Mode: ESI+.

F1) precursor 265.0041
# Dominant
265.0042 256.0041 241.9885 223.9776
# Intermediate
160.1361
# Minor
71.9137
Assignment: Likely iron adduct ion: FeC10H11NO4+. Observed at 1978 s.

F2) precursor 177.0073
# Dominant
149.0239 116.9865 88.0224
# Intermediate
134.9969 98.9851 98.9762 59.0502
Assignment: Likely calcium adduct ion: CaC4H9O5+. Observed at 2297 s.

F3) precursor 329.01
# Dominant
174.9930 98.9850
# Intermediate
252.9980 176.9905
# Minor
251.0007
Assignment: No annotation. Observed at 1322 s.

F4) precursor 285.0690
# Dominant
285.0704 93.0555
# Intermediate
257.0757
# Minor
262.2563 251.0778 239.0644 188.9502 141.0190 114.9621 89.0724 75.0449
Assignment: By mass alone: 141.0190 C6H5O4+, 93.0555 C3H9O3+, 75.0449 C3H7O2+. Observed at 803 s.

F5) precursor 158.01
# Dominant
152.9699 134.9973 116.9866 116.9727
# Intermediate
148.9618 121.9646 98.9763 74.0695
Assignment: Reads as inorganic or metal-containing ion. Observed at 1948 s.

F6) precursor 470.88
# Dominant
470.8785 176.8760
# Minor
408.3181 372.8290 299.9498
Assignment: Reads as inorganic or metal-containing ion. Observed at 906 s.

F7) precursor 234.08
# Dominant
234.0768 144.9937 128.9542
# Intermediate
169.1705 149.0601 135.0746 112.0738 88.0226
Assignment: No confident match or formula. Observed at 1515 s.

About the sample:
Organism or sample type: Solirubrobacter_sp
Acquired on: Q Exactive
Preparation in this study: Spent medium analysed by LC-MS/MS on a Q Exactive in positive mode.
Method: Q Exactive, positive mode, LC-MS/MS
Material: spent medium
Treatment: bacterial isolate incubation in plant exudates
Strain: URHD0082
Data set: Avena isolates exudates uptake
Keywords: Avena, isolates, exudates, uptake
